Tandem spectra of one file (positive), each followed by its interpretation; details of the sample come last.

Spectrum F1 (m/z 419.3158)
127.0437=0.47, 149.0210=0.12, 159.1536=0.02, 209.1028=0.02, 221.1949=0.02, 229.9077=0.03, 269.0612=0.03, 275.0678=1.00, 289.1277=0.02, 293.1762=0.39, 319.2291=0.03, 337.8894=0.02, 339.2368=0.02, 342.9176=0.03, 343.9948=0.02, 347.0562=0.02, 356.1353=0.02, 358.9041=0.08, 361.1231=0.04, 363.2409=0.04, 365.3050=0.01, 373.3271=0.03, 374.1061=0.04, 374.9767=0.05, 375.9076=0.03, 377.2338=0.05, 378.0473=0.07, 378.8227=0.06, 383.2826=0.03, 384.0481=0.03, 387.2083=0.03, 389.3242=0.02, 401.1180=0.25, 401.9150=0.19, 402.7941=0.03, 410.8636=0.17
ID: Best ion formula, uncertain: C26H43O4+. Much of the strong signal is not assigned to this ion. Elutes at 10.1 min.

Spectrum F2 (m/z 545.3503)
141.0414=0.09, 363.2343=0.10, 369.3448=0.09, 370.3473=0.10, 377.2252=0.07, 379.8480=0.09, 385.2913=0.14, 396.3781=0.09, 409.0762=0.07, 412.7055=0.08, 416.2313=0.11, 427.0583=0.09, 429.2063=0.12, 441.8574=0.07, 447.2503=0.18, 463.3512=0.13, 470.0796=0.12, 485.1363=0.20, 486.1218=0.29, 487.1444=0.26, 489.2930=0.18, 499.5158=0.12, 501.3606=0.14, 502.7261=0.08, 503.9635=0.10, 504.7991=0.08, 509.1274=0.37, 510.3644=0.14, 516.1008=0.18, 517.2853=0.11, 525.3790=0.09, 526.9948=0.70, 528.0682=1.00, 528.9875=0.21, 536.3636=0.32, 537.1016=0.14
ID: Best ion formula, uncertain: C31H50N2O4P+. Another ion of the same compound would help confirm this. Much of the strong signal is not assigned to this ion. Elutes at 10.0 min.

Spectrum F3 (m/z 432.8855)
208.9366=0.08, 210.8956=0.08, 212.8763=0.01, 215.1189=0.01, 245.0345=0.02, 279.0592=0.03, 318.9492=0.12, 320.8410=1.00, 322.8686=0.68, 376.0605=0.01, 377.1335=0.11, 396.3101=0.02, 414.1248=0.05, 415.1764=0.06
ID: Likely inorganic or metal-containing ion. (p = 0.80). Elutes at 10.1 min.

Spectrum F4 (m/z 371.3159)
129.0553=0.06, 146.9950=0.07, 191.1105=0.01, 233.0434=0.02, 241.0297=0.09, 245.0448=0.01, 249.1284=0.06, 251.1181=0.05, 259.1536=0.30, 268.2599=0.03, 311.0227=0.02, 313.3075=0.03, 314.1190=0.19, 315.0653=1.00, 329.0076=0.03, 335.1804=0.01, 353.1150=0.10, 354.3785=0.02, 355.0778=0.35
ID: Best ion formula, uncertain: C22H43O4+. This scan alone may not settle the call. Much of the strong signal is not assigned to this ion. Elutes at 9.3 min.

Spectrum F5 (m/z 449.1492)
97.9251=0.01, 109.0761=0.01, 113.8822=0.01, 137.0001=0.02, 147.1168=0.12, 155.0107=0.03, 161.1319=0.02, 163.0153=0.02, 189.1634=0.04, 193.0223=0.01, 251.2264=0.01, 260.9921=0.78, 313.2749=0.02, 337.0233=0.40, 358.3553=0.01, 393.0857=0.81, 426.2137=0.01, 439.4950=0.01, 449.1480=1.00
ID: Neutral losses: C4H8 to 393.0857. Small ions: 147.1168 C11H15+. Elutes at 10.1 min.

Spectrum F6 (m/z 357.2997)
91.0543=0.29 C7H7+, 95.0857=0.18 C7H11+, 103.0758=0.09 C5H11O2+, 105.0335=1.00 C7H5O+, 105.0700=0.08 C8H9+, 109.1011=0.24 C8H13+, 115.0390=0.67 C5H7O3+, 119.0851=0.12 C9H11+, 121.1016=0.16 C9H13+, 135.1168=0.33 C10H15+, 147.1165=0.23 C11H15+, 149.1324=0.34 C11H17+, 161.1322=0.23 C12H17+ (C9H24O4 lost), 163.1481=0.18 C12H19+ (C9H22O4 lost), 175.1480=0.14 C13H19+ (C8H22O4 lost), 177.1634=0.11 C13H21+ (C8H20O4 lost), 181.1239=0.09, 195.1376=0.17 C12H19O2+ (C9H22O2 lost), 201.1638=0.14, 203.1792=0.16, 209.1539=0.12, 211.1479=0.13, 215.1794=0.36, 221.1532=0.40, 223.1678=0.08, 229.1593=0.08, 229.1946=0.11, 235.1692=0.18, 243.2098=0.18 C18H27+ (C3H14O4 lost), 247.1687=0.59, 249.1848=0.16, 261.1848=0.42, 275.2002=0.27, 285.0103=0.08, 287.0055=0.26, 339.2677=0.14
ID: Best ion formula, uncertain: C21H41O4+. (p = 0.70). Elutes at 9.4 min.

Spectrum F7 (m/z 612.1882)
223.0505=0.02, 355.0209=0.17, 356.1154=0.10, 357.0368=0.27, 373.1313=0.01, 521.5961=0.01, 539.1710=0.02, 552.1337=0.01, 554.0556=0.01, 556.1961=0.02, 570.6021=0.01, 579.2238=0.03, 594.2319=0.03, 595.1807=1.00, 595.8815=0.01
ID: Likely siloxane background ion. This scan alone may not settle the call. (p = 0.93). Elutes at 9.8 min.

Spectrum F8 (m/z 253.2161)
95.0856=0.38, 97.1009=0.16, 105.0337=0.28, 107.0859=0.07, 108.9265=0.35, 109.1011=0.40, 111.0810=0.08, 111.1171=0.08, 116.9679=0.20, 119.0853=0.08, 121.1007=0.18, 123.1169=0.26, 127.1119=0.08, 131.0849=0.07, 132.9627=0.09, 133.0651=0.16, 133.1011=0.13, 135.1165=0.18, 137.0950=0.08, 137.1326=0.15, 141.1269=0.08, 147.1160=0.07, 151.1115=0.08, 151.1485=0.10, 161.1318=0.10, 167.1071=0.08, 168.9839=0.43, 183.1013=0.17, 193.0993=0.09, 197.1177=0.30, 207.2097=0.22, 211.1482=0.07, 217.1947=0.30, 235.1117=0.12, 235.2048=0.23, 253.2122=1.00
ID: Neutral losses: H2O to 235.2048, 2 H2O to 217.1947, CH2O2 to 207.2097. Small ions: 167.1071 C10H15O2+, 151.1485 C11H19+, 151.1115 C10H15O+, 137.1326 C10H17+, 135.1165 C10H15+, 127.1119 C8H15O+, 123.1169 C9H15+, 121.1007 C9H13+, 111.1171 C8H15+, 111.0810 C7H11O+, 109.1011 C8H13+, 107.0859 C8H11+, 97.1009 C7H13+, 95.0856 C7H11+. Elutes at 9.5 min.

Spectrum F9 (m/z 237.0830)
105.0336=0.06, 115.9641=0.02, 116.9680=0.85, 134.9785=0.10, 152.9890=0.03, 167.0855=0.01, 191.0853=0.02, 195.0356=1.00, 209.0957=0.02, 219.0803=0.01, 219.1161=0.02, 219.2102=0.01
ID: Reads as calcium adduct ion (CaC8H21O3S+). (p = 0.93). Elutes at 9.5 min.

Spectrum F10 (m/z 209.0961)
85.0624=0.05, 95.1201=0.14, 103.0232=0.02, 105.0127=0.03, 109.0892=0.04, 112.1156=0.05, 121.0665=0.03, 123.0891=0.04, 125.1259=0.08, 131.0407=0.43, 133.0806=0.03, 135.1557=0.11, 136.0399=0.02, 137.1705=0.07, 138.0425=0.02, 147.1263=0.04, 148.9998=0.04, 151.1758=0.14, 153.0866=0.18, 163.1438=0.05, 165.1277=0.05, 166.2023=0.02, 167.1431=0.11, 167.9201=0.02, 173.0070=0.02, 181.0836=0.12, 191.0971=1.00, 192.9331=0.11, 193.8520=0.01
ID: Ion formula C15H13O+; adduct and structure open. This scan alone may not settle the call. Much of the strong signal is not assigned to this ion. Elutes at 9.8 min.

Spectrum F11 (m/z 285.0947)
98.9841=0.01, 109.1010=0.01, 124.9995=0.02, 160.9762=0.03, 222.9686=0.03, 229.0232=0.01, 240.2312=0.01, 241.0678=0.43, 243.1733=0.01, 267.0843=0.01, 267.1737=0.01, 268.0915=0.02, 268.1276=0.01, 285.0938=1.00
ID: Candidate ion formulas, none certain: C11H18NaO7+ (62% of fragment height); C17H17O2S+ (49% of fragment height). If right, neutral C11H18O7, [M+Na]+. Elutes at 9.2 min.

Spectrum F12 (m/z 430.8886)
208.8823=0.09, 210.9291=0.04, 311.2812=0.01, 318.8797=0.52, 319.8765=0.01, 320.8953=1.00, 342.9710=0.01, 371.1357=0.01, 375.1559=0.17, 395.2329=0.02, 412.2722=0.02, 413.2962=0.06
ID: Likely inorganic or metal-containing ion. This scan alone may not settle the call. (p = 0.78). Elutes at 10.1 min.

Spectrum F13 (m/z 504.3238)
107.8588=0.08, 108.0445=1.00, 120.8862=0.08, 181.1895=0.08, 191.0193=0.09, 217.0981=0.65 C10H18O3P+, 218.1020=0.56, 319.1099=0.11 C17H20O4P+ (C12H27N lost), 353.1848=0.13, 354.1914=0.36, 375.1712=0.98 C21H28O4P+ (C8H19N lost), 402.1183=0.08, 431.2332=0.63 C25H36O4P+ (C4H11N lost), 447.1666=0.18, 448.1729=0.96, 487.2936=0.18
ID: Best ion formula, uncertain: C29H47NO4P+. (p = 0.65). Elutes at 9.9 min.

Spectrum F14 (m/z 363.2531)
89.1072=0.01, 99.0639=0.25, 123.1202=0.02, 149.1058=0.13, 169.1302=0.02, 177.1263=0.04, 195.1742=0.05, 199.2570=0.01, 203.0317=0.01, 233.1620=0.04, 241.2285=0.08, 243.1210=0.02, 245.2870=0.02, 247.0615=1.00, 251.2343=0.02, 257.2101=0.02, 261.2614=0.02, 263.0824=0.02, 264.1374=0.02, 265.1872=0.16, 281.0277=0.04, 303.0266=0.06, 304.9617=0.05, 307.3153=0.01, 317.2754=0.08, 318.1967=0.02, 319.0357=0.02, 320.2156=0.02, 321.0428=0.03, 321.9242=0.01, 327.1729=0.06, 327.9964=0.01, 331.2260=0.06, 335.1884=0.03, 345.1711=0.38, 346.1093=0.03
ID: Best ion formula, uncertain: C22H35O4+. Much of the strong signal is not assigned to this ion. Elutes at 9.5 min.

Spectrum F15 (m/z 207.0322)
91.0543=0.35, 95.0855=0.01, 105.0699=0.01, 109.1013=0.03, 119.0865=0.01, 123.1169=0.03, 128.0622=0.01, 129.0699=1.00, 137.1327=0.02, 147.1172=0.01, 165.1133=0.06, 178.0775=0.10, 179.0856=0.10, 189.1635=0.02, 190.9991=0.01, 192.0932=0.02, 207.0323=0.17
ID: Small ions: 91.0543 C7H7+. Commonly read as 91.0543 (benzyl or tropylium), though other structures fit. Elutes at 9.7 min.

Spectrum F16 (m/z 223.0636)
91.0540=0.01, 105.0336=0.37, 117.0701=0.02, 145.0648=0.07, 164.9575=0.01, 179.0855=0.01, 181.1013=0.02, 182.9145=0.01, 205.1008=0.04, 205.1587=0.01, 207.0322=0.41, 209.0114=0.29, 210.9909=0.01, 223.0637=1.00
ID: Likely siloxane background ion. (p = 0.95). Elutes at 9.6 min.

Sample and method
Sample origin: Homo sapiens
Acquired on: LTQ Orbitrap Velos
Study design: Human Calu-3 lung cells were infected with pandemic H1N1 influenza virus (Cal04) or mock-infected, and lipids were profiled over a time course. Five biological replicates per condition and time point were collected.
Sample metadata: method: lipidomics LC-MS/MS, positive mode, C18 column, LTQ Orbitrap Velos; treatment: mock infection; material: cultured lung cells, lipid extract; strain: Calu-3; time: 48 h; extract: MPLEx chloroform/methanol, organic phase (lipids)
Dataset: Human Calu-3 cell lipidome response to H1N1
Keywords: omics, lipidomics, H7N9
Repository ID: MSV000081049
